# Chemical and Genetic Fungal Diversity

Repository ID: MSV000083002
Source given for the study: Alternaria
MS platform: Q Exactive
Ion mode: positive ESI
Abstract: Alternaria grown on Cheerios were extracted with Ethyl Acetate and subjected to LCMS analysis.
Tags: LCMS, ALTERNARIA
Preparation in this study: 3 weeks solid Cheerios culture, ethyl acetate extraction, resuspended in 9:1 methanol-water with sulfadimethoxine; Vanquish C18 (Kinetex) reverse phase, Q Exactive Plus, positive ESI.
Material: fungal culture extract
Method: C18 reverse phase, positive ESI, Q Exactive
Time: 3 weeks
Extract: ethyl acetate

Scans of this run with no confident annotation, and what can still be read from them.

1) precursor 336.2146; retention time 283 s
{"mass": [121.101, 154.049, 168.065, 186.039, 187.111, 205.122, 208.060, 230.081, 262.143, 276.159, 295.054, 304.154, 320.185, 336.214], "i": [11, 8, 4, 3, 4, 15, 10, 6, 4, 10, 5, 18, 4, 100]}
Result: Composition C17H31NNaO4+; not identified further. This ion alone may not settle the call.

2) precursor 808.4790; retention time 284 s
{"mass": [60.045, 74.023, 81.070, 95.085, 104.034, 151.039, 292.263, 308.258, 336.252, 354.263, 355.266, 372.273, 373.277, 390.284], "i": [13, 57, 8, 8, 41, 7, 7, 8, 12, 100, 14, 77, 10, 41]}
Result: Small ions: 104.034 C3H6NO3+, 95.085 C7H11+, 81.070 C6H9+, 74.023 C2H4NO2+, 60.045 C2H6NO+. No confident formula. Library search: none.

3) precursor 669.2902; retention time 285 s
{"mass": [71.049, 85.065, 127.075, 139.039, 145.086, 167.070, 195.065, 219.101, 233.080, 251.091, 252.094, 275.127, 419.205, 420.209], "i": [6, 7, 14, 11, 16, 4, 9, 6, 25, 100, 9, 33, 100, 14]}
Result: Best ion formula, uncertain: C36H45O12+.
Peak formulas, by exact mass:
  71.049 = C4H7O+
  85.065 = C5H9O+
  127.075 = C7H11O2+
  139.039 = C7H7O3+
  145.086 = C7H13O3+
  167.070 = C9H11O3+
  195.065 = C10H11O4+
  219.101 = C13H15O3+
  233.080 = C13H13O4+
  251.091 = C13H15O5+
  275.127 = C16H19O4+
  419.205 = C23H31O7+

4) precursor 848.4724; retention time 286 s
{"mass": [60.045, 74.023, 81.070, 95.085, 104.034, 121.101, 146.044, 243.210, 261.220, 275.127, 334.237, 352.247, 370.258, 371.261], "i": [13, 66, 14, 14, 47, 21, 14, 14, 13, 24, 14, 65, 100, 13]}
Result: Small ions: 121.101 C9H13+, 104.034 C3H6NO3+, 95.085 C7H11+, 81.070 C6H9+, 74.023 C2H4NO2+, 60.045 C2H6NO+. No confident formula. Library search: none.

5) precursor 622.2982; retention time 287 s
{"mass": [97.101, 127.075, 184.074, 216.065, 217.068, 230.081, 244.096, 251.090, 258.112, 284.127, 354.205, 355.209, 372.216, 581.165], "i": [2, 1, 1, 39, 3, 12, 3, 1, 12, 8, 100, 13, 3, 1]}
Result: Ranked ion formulas (unconfirmed): C33H45NNaO9+ 0.20. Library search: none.

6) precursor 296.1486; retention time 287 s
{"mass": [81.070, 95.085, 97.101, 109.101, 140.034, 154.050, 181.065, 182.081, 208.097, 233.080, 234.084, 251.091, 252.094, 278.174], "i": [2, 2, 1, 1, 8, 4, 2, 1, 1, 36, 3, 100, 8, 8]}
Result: Ion C15H22NO5+, likely [M+NH4]+ of C15H18O5; structure open.
Peak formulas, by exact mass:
  233.080 = C13H13O4+ loss of C2H9NO
  251.091 = C13H15O5+ loss of C2H7N

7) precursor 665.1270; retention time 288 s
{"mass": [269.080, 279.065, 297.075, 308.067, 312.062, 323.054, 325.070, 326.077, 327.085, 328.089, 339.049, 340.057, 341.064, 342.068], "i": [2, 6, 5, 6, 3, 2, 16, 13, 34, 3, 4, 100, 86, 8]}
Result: Ranked ion formulas (unconfirmed): C36H25O13+ 0.42. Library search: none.

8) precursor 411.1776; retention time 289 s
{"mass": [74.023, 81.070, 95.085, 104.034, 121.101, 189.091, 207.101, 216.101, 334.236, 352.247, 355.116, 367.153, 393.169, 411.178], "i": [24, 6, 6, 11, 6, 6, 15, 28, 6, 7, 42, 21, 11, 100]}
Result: Losses from the precursor: C4H8 to 355.116. Small ions: 121.101 C9H13+, 104.034 C3H6NO3+, 95.085 C7H11+, 81.070 C6H9+, 74.023 C2H4NO2+. No confident formula. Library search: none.

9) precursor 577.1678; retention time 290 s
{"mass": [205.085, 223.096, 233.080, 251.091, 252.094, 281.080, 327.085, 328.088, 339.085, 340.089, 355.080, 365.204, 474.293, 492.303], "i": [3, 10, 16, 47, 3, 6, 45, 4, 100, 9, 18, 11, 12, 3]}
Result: Best ion formula, uncertain: C31H29O11+.
Peak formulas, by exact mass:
  223.096 = C12H15O4+
  233.080 = C13H13O4+
  251.091 = C13H15O5+
  281.080 = C17H13O4+
  327.085 = C18H15O6+
  339.085 = C19H15O6+
  355.080 = C19H15O7+

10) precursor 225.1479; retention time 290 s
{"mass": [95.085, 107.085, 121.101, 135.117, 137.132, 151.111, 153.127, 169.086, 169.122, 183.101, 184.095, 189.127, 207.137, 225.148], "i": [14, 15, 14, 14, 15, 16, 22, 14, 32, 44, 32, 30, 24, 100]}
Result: Ion C13H21O3+, likely [M+H]+ of C13H20O3; structure open.
Peak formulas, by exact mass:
  95.085 = C7H11+
  107.085 = C8H11+
  121.101 = C9H13+
  135.117 = C10H15+ loss of C3H6O3
  137.132 = C10H17+ loss of C3H4O3
  151.111 = C10H15O+ loss of C3H6O2
  153.127 = C10H17O+ loss of C3H4O2
  169.086 = C9H13O3+ loss of C4H8
  169.122 = C10H17O2+ loss of C3H4O
  183.101 = C10H15O3+ loss of C3H6
  189.127 = C13H17O+ loss of 2 H2O
  207.137 = C13H19O2+ loss of H2O
  225.148 = C13H21O3+ precursor

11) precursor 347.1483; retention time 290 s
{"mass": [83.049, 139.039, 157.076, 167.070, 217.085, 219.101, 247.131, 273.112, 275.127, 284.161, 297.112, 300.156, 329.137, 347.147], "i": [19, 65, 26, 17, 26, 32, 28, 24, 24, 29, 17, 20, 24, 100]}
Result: Best ion formula, uncertain: C19H23O6+.
Peak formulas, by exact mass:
  83.049 = C5H7O+
  139.039 = C7H7O3+
  167.070 = C9H11O3+
  217.085 = C13H13O3+
  219.101 = C13H15O3+
  247.131 = C15H19O3+
  273.112 = C16H17O4+ loss of C3H6O2
  275.127 = C16H19O4+ loss of C3H4O2
  297.112 = C18H17O4+ loss of CH6O2
  329.137 = C19H21O5+ loss of H2O
  347.147 = C19H23O6+ precursor

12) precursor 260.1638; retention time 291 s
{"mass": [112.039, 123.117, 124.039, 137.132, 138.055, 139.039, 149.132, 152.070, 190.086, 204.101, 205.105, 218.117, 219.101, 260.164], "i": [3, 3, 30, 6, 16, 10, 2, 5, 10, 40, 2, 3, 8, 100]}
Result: Ion C16H22NO2+, likely [M+H]+ of C16H21NO2; structure open.
Peak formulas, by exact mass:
  112.039 = C5H6NO2+
  123.117 = C9H15+
  124.039 = C6H6NO2+
  137.132 = C10H17+
  138.055 = C7H8NO2+
  149.132 = C11H17+
  152.070 = C8H10NO2+
  190.086 = C11H12NO2+ loss of C5H10
  204.101 = C12H14NO2+ loss of C4H8
  218.117 = C13H16NO2+ loss of C3H6
  260.164 = C16H22NO2+ precursor

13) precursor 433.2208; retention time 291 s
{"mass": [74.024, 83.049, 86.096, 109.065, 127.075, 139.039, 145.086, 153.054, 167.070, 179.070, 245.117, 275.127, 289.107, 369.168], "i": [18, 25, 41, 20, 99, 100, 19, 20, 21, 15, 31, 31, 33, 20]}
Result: Small ions: 153.054 C8H9O3+, 145.086 C7H13O3+, 139.039 C7H7O3+, 127.075 C7H11O2+, 109.065 C7H9O+, 86.096 C5H12N+, 83.049 C5H7O+, 74.024 C2H4NO2+. Commonly read as 86.096 (leucine or isoleucine immonium), though other structures fit. No confident formula. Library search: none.

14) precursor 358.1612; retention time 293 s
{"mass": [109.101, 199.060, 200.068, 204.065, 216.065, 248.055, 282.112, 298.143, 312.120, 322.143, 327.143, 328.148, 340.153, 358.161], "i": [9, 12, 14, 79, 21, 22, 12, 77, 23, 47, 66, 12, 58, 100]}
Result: Ion C18H25NNaO5+, likely [M+Na]+ of C18H25NO5; structure open. This ion alone may not settle the call.
Peak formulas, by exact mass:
  109.101 = C8H13+
  199.060 = C9H11O5+
  200.068 = C10H11NNaO2+
  204.065 = C11H10NO3+
  216.065 = C12H10NO3+
  298.143 = C18H20NO3+ loss of H5NaO2
  312.120 = C16H19NNaO4+ loss of C2H6O
  327.143 = C17H22NNaO4+•
  358.161 = C18H25NNaO5+ precursor

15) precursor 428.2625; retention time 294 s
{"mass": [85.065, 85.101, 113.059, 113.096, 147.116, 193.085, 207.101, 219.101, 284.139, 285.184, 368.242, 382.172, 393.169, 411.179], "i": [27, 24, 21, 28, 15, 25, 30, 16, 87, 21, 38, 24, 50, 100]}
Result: Best ion formula, uncertain: C22H38NO7+. This ion alone may not settle the call.
